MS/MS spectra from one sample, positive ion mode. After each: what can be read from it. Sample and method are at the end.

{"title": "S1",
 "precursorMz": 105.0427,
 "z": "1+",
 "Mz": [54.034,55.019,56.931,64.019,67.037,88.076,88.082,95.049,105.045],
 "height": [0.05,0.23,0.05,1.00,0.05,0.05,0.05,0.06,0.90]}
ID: Fragments with one fitting formula: 54.034 C3H4N+. RT 9.9 min.

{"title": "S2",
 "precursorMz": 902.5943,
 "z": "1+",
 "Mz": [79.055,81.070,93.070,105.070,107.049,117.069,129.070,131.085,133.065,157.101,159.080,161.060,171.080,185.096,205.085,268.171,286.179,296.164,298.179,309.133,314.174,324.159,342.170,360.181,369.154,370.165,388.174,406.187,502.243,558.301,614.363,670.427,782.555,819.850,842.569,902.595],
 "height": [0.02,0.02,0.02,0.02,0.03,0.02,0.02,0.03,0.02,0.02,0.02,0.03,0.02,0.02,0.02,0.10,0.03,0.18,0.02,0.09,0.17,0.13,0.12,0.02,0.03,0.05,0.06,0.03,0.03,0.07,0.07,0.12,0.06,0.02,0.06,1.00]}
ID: Fragments with one fitting formula: 157.101 C12H13+, 131.085 C10H11+, 105.070 C8H9+. RT 9.9 min.

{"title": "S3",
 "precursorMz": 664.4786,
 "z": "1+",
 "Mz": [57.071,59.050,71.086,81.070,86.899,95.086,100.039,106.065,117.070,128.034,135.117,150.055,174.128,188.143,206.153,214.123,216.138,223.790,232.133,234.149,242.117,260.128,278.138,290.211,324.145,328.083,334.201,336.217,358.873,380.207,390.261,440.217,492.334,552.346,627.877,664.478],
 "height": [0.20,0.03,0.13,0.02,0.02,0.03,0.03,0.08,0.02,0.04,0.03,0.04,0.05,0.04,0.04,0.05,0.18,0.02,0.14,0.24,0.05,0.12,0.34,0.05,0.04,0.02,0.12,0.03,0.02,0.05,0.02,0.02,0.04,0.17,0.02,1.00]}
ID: Fragments with one fitting formula: 106.065 C7H8N+, 71.086 C5H11+, 57.071 C4H9+. Candidate ion formulas, none certain: C38H66NO8+ (score 0.66, explains 93%). The first would be C38H65NO8 as [M+H]+. RT 9.9 min.

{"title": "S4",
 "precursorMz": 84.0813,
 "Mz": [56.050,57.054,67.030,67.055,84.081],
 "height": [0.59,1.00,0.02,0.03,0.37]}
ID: Neutral losses: C2H4 to 56.050. C5H10N+; most likely C5H9N as [M+H]+. No structure assigned. RT 9.9 min.

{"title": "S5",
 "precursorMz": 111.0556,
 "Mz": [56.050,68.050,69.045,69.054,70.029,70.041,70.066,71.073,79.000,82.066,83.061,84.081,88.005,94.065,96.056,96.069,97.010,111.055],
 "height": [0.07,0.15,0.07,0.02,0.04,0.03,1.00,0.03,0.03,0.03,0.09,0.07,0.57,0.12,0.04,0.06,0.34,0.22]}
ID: Neutral losses: HNCO to 68.050. Tentative composition C5H7N2O+. Another ion of the same compound would help confirm this. RT 9.9 min.

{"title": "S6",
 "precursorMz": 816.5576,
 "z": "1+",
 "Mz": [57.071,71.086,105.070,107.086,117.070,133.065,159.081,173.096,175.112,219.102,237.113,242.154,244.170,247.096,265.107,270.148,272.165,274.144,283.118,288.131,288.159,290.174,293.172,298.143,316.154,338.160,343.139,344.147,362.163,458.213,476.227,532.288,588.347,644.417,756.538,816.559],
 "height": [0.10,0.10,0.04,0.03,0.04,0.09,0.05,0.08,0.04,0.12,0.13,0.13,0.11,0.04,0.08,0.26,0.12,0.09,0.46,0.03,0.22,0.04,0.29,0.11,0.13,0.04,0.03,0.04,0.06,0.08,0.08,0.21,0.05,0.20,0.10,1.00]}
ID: Neutral losses: C2H4O2 to 756.538. Fragments with one fitting formula: 105.070 C8H9+, 71.086 C5H11+, 57.071 C4H9+. RT 9.9 min.

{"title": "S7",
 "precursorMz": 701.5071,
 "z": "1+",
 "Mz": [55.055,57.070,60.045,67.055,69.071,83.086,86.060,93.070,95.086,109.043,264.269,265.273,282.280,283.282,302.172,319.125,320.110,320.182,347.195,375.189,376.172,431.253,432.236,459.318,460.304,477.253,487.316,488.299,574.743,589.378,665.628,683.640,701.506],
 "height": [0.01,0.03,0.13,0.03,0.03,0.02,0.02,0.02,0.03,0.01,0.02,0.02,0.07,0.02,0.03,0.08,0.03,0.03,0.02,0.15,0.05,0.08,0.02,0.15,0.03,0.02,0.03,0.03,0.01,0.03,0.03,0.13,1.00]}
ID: Fragments with one fitting formula: 95.086 C7H11+, 60.045 C2H6NO+, 57.070 C4H9+. RT 9.9 min.

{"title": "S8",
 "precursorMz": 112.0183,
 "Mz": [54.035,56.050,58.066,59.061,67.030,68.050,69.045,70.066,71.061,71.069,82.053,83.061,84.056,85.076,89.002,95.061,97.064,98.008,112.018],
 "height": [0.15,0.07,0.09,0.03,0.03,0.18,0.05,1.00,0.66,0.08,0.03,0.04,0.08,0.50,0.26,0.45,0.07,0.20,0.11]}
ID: Unknown. RT 9.9 min.

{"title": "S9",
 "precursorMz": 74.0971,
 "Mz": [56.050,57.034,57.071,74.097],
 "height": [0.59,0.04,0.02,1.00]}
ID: Tentative composition C4H12N+. RT 9.9 min.

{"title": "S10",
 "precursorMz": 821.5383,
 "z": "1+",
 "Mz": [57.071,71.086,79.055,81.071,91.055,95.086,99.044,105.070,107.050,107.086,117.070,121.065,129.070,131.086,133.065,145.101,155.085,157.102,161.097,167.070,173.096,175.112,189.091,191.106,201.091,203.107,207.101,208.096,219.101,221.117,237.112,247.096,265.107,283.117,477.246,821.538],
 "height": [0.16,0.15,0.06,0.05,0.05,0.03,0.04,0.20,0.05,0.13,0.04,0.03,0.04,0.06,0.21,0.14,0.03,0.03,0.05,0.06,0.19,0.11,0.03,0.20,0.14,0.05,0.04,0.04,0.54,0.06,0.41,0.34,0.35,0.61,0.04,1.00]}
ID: Fragments with one fitting formula: 105.070 C8H9+, 71.086 C5H11+, 57.071 C4H9+. RT 9.9 min.

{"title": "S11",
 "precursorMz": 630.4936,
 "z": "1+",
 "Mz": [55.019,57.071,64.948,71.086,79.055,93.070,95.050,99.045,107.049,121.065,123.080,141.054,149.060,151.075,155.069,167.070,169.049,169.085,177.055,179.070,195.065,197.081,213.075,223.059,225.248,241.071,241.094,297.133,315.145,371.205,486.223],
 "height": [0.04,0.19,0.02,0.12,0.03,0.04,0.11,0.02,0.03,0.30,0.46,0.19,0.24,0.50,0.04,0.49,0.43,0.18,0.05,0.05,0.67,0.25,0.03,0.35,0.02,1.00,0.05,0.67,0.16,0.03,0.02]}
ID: C35H68NO8+; most likely C35H64O8 as [M+NH4]+. No structure assigned. (p = 0.79). RT 10.0 min.

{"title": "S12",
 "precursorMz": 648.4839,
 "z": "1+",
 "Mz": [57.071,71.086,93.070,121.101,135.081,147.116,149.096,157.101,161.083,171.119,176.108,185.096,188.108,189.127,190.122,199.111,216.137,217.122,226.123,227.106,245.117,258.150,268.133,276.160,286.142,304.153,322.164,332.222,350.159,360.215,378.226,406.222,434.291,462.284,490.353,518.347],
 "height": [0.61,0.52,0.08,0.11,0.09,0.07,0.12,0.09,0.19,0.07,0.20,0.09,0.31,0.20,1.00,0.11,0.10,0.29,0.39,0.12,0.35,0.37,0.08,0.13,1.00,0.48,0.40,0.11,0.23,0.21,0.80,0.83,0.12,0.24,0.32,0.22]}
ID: Fragments with one fitting formula: 121.101 C9H13+, 71.086 C5H11+, 57.071 C4H9+. Candidate ion formulas, none certain: C38H66NO7+ (score 0.77, explains 93%). The first would be C38H65NO7 as [M+H]+. RT 10.0 min.

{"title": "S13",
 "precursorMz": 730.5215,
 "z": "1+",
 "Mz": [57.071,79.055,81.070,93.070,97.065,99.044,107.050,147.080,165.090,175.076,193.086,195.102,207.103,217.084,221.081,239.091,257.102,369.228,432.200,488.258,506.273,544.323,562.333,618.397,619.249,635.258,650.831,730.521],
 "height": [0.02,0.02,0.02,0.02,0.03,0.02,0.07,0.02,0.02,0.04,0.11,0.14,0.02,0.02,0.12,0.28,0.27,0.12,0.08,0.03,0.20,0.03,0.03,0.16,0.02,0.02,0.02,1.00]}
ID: Fragments with one fitting formula: 107.050 C7H7O+, 81.070 C6H9+, 79.055 C6H7+. RT 10.0 min.

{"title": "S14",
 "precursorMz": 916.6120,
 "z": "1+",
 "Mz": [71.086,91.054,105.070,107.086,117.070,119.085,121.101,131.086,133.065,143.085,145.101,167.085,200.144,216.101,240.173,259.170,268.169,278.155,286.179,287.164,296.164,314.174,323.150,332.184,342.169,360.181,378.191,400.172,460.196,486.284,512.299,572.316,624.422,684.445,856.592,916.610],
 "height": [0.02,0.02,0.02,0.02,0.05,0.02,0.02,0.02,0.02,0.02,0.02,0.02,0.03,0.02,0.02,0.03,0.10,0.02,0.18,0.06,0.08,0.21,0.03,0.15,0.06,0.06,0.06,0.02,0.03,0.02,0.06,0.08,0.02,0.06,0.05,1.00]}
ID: Neutral losses: C2H4O2 to 856.592. Fragments with one fitting formula: 143.085 C11H11+, 117.070 C9H9+, 107.086 C8H11+. RT 10.0 min.

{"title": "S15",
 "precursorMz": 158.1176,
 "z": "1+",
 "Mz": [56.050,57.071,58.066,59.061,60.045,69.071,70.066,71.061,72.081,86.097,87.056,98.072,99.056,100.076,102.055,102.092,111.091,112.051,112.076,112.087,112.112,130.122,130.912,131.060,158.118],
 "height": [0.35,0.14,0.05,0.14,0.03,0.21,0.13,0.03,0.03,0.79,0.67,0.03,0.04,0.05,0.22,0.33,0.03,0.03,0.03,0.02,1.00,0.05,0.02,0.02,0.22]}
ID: Neutral losses: CH2O2 to 112.112, C4H8 to 102.055. C8H16NO2+; most likely C8H15NO2 as [M+H]+. No structure assigned. (p = 0.86). RT 10.0 min.
Ranked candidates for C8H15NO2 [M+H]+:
- 2-(ethenylamino)-4-methylpentanoic acid, C=CNC(CC(C)C)C(=O)O, p=13%
- 2-methyl-4-(2-methylpropyl)-1,3-oxazolidin-5-one, CC(C)CC1NC(C)OC1=O, p=4%
- not listed, p=83%

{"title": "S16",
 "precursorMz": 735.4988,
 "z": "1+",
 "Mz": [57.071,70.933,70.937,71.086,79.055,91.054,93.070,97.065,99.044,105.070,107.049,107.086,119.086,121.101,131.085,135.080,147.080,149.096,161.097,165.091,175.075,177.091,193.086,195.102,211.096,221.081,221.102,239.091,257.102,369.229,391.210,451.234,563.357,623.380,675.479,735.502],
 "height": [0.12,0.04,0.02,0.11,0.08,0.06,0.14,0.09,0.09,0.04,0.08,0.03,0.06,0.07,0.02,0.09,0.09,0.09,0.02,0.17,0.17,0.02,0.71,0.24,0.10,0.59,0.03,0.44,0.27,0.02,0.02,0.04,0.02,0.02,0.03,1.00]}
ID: Fragments with one fitting formula: 93.070 C7H9+, 71.086 C5H11+, 57.071 C4H9+. Candidate ion formulas, none certain: C49H67O5+ (score 0.31, explains 94%). RT 10.0 min.

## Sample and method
Instrument: Q Exactive Plus
Preparation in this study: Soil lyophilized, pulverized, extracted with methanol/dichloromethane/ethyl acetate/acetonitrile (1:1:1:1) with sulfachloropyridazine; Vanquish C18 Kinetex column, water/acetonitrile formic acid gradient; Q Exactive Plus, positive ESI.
Sample metadata: setting: city: Choctaw; material: backyard soil; extract: methanol/dichloromethane/ethyl acetate/acetonitrile 1:1:1:1; method: C18 reverse phase, positive mode, Q Exactive Plus; state: OK
Project: Universtiy of Oklahoma USA soils 2019
Tags: soil, citizen science
